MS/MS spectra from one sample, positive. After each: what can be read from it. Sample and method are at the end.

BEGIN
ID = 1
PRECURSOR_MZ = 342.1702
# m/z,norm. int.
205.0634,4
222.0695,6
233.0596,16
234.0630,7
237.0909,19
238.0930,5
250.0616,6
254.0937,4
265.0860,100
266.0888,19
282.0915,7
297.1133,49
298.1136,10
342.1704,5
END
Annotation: The ion is C20H24NO4+. Class: Aporphines. A better scan would help confirm this. Confidence 0.95. tR 3.5 min.
Annotated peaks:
237.0909 C16H13O2+
265.0860 C17H13O3+ (C3H11NO lost)
297.1133 C18H17O4+ (C2H7N lost)
342.1704 C20H24NO4+ (precursor)
Candidates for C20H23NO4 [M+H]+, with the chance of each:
Magnoflorine, COc1cc2c3c(c1[O-])-c1c(ccc(OC)c1O)CC3[N+](C)(C)CC2 0.30
not listed 0.70

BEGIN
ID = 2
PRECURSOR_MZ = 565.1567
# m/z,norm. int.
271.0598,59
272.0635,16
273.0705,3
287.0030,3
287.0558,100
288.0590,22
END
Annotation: [M+H]+ of C26H28O14; a weak lead is Apiin, O=c1cc(-c2ccc(O)cc2)oc2cc(OC3OC(CO)C(O)C(O)C3OC3OCC(O)(CO)C3O)cc(O)c12 or something close to it. Confidence 0.60. tR 4.0 min.
Annotated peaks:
287.0558 C15H11O6+
Candidates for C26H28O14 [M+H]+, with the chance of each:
Apiin, O=c1cc(-c2ccc(O)cc2)oc2cc(OC3OC(CO)C(O)C(O)C3OC3OCC(O)(CO)C3O)cc(O)c12 0.48
not listed 0.52

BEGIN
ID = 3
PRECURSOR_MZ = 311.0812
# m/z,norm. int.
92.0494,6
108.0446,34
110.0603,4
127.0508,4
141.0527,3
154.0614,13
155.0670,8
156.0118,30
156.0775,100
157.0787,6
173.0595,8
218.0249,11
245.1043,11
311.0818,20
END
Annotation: Likely Sulfadimethoxine, COc1cc(NS(=O)(=O)c2ccc(N)cc2)nc(OC)n1 (C12H14N4O4S, [M+H]+). Class: Benzene and substituted derivatives. Confidence 0.79. tR 4.4 min.
Annotated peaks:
92.0494 C6H6N+ (*c1ccc(N)cc1)
108.0446 C6H6NO+
127.0508 C5H7N2O2+
154.0614 C6H8N3O2+ (*Nc1cc(OC)nc(OC)n1)
156.0118 C6H6NO2S+ (*S(=O)(=O)c1ccc(N)cc1)
156.0775 C6H10N3O2+ (*Nc1cc(OC)nc(OC)n1)
245.1043 C12H13N4O2+ (H2O2S lost)
311.0818 C12H15N4O4S+ (precursor)
Candidates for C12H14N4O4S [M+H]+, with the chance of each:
Sulfadimethoxine, COc1cc(NS(=O)(=O)c2ccc(N)cc2)nc(OC)n1 0.79
sulphamoprine, COc1cc(OC)nc(NS(=O)(=O)c2ccc(N)cc2)n1 0.09
Sulfadoxine, COc1ncnc(NS(=O)(=O)c2ccc(N)cc2)c1OC 0.05
not listed 0.07

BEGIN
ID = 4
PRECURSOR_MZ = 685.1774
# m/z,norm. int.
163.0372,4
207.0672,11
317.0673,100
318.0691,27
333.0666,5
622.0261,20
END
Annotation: C33H33O16+; most likely C33H32O16 as [M+H]+. No structure assigned. Class: Flavonoids. Confidence 0.83. tR 4.4 min.
Annotated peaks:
317.0673 C16H13O7+
333.0666 C9H17O13+

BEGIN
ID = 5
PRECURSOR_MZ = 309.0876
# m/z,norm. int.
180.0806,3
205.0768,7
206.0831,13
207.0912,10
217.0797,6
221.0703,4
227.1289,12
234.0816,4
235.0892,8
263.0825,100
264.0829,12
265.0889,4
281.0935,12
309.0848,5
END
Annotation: Best ion formula, uncertain: C17H13N2O4+. The call may need more than this one scan. Confidence 0.83. tR 4.6 min.
Annotated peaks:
205.0768 C14H9N2+
263.0825 C16H11N2O2+ (CH2O2 lost)
281.0935 C16H13N2O3+ (CO lost)
309.0848 C17H13N2O4+ (precursor)
Candidates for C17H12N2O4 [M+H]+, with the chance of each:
Flazin, O=C(O)c1cc2c([nH]c3ccccc32)c(-c2ccc(CO)o2)n1 0.31
Chaetominedione, O=c1[nH]c(=O)c(-c2ccc(CO)o2)c2[nH]c3ccccc3cc1-2 0.06
O=C(O)CN1C(=O)c2ccccc2N2C(=O)c3ccccc3C12 0.03
not listed 0.60

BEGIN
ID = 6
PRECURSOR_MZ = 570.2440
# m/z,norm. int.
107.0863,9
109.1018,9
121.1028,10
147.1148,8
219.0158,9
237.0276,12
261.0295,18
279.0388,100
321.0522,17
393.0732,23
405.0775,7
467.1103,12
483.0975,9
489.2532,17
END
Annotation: Fragments with one fitting formula: 109.1018 C8H13+, 107.0863 C8H11+. tR 4.8 min.

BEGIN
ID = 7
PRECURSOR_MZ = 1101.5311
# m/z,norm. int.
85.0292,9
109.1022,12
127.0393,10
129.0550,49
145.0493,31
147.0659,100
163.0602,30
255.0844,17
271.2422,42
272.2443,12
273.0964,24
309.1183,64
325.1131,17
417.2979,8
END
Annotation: [M+H]+ of C50H84O26; a weak lead is C=CC(C)(CCC=C(C)CCC=C(C)CCC=C(C)COC1OC(COC2OC(C)C(O)C(O)C2O)C(O)C(O)C1OC1OC(CO)C(O)C(O)C1O)OC1OC(CO)C(OC2OC(CO)C(O)C(O)C2O)C(O)C1O or something close to it. Class: Prenol lipids. Confidence 0.53. tR 4.8 min.
Annotated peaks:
85.0292 C4H5O2+
109.1022 C8H13+
127.0393 C6H7O3+
129.0550 C6H9O3+
145.0493 C6H9O4+
147.0659 C6H11O4+
163.0602 C6H11O5+
271.2422 C20H31+
309.1183 C12H21O9+
325.1131 C12H21O10+
Candidates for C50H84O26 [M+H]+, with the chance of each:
C=CC(C)(CCC=C(C)CCC=C(C)CCC=C(C)COC1OC(COC2OC(C)C(O)C(O)C2O)C(O)C(O)C1OC1OC(CO)C(O)C(O)C1O)OC1OC(CO)C(O)C(O)C1OC1OC(CO)C(O)C(O)C1O 0.20
Capsianoside III, C=CC(C)(CCC=C(C)CCC=C(C)CCC=C(C)COC1OC(CO)C(O)C(O)C1OC1OC(COC2OC(C)C(O)C(O)C2O)C(O)C(O)C1O)OC1OC(CO)C(O)C(O)C1OC1OC(CO)C(O)C(O)C1O 0.17
C=CC(C)(CCC=C(C)CCC=C(C)CCC=C(C)COC1OC(COC2OC(C)C(O)C(O)C2O)C(O)C(O)C1OC1OC(CO)C(O)C(O)C1O)OC1OC(CO)C(OC2OC(CO)C(O)C(O)C2O)C(O)C1O 0.05
C=CC(C)(CCC=C(C)CCC=C(C)C(O)CC=C(C)COC1OC(COC2OC(C)C(O)C(O)C2O)C(OC2OC(C)C(O)C(O)C2O)C(O)C1O)OC1OC(CO)C(O)C(O)C1OC1OC(CO)C(O)C(O)C1O 0.04
not listed 0.54

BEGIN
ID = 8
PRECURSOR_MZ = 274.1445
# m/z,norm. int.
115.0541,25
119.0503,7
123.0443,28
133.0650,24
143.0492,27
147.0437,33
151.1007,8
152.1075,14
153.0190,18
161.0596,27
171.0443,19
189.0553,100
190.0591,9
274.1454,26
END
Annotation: Tentatively O=C(C=CC=Cc1ccc(O)c(O)c1)N1CCCCC1 (C16H19NO3, [M+H]+). Confidence 0.65. tR 4.8 min.
Annotated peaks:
115.0541 C9H7+
119.0503 C8H7O+
123.0443 C7H7O2+
133.0650 C9H9O+
143.0492 C10H7O+
147.0437 C9H7O2+
152.1075 C9H14NO+
161.0596 C10H9O2+
171.0443 C11H7O2+
189.0553 C11H9O3+ (C5H11N lost)
274.1454 C16H20NO3+ (precursor)
Candidates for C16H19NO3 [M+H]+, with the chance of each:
O=C(C=CC=Cc1ccc(O)c(O)c1)N1CCCCC1 0.65
O=C(C=CC=Cc1cccc(O)c1O)N1CCCCC1 (in silico) 0.03
not listed 0.32

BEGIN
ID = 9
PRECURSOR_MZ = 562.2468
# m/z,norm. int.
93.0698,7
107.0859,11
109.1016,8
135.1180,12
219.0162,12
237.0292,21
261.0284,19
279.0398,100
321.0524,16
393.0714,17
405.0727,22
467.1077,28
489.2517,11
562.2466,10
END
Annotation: Fragments with one fitting formula: 109.1016 C8H13+, 107.0859 C8H11+, 93.0698 C7H9+. tR 5.0 min.

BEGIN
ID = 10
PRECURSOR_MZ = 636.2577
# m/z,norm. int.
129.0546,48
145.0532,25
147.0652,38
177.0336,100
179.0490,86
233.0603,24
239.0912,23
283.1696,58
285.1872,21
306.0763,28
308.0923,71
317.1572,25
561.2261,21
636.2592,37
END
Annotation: Losses from the precursor: C2H5NO2 to 561.2261. Fragments with one fitting formula: 129.0546 C6H9O3+. tR 5.0 min.

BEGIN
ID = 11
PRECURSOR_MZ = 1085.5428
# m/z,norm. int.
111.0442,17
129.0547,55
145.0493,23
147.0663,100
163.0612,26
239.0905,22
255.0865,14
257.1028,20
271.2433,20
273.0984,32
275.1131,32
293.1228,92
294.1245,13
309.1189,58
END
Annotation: [M+H]+ of C50H84O25; probably Capsianoside ii, C=CC(C)(CCC=C(C)CCC=C(C)CCC=C(C)COC1OC(C)C(O)C(OC2OC(COC3OC(C)C(O)C(O)C3O)C(O)C(O)C2O)C1O)OC1OC(CO)C(O)C(O)C1OC1OC(CO)C(O)C(O)C1O or a near isomer. Class: Prenol lipids. Confidence 0.75. tR 5.0 min.
Annotated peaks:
111.0442 C6H7O2+
129.0547 C6H9O3+
145.0493 C6H9O4+
147.0663 C6H11O4+
163.0612 C6H11O5+
255.0865 C12H15O6+
257.1028 C12H17O6+
271.2433 C20H31+
273.0984 C12H17O7+
275.1131 C12H19O7+
309.1189 C12H21O9+
Candidates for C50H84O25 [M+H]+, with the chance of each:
Capsianoside ii, C=CC(C)(CCC=C(C)CCC=C(C)CCC=C(C)COC1OC(C)C(O)C(OC2OC(COC3OC(C)C(O)C(O)C3O)C(O)C(O)C2O)C1O)OC1OC(CO)C(O)C(O)C1OC1OC(CO)C(O)C(O)C1O 0.75
C=CC(C)(CCC=C(C)CCC=C(C)CCC=C(C)COC1OC(COC2OC(C)C(O)C(O)C2O)C(OC2OC(C)C(O)C(O)C2O)C(O)C1O)OC1OC(CO)C(O)C(O)C1OC1OC(CO)C(O)C(O)C1O 0.07
not listed 0.18

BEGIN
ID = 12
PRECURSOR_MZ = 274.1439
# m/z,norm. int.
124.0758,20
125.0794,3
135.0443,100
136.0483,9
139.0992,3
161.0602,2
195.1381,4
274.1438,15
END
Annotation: Likely Piperamide-C5:1, O=C(C=CCCc1ccc2c(c1)OCO2)N1CCCC1 (C16H19NO3, [M+H]+). Class: Benzodioxoles. Confidence 0.71. tR 5.5 min.
Annotated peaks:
124.0758 C7H10NO+ (*C=CC(=O)N1CCCC1)
135.0443 C8H7O2+ methylenedioxybenzyl or methoxybenzoyl
274.1438 C16H20NO3+ (precursor)
Candidates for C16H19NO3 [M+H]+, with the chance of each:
Piperamide-C5:1, O=C(C=CCCc1ccc2c(c1)OCO2)N1CCCC1 0.71
not listed 0.29

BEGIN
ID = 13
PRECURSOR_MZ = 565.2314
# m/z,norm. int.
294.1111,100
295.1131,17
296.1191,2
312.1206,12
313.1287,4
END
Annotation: Best ion formula, uncertain: C32H34N2NaO6+. Confidence 0.88. tR 5.6 min.
Annotated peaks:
294.1111 C16H17NNaO3+
312.1206 C16H19NNaO4+

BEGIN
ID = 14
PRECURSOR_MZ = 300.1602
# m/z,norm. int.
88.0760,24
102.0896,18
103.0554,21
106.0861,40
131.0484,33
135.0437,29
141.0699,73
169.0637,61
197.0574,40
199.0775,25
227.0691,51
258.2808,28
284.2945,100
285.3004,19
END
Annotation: The ion is C18H22NO3+. tR 6.4 min.

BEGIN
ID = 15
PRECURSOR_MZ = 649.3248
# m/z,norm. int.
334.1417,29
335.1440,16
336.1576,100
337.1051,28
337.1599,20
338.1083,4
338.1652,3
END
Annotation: Best ion formula, uncertain: C38H46N2NaO6+. Confidence 0.83. tR 6.5 min.
Annotated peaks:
334.1417 C19H21NNaO3+
335.1440 C25H19O+
336.1576 C19H23NNaO3+
337.1051 C18H18NaO5+

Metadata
Source given for the study: food metagenome
Acquired on: maXis
This injection: method: C18 reverse phase UHPLC, ESI positive, Bruker maXis impact HD; setting: solid material, frozen; extract: ethanol-water (19:1); material: Turkey_NFS
Data set: GFOP - Food - Beverage - Data set 1
